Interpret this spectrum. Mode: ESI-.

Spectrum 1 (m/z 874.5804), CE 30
97.079 9
157.162 10
253.148 12 C17H19NO-•
281.248 100 C18H33O2-
283.267 11
293.211 55 C18H29O3-
335.905 10
430.185 10
What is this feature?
Probably PC 36:3;O2, C44H82NO10P, as [M+CH3COO]-. A better scan would help confirm this. (p = 0.71). RT 6.2 min.

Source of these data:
Sample origin: Caenorhabditis elegans
Instrument: Thermo Orbitrap ID-X Tribrid
Preparation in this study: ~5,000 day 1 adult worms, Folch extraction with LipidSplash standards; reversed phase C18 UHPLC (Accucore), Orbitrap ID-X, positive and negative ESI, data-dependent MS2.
Material: whole worms (day 1 adults)
Medium: NGM plates with OP50, 51 mM NaCl
Time: day 1 adult
Genotype: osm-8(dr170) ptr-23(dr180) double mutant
Method: negative mode lipidomics, C18
Data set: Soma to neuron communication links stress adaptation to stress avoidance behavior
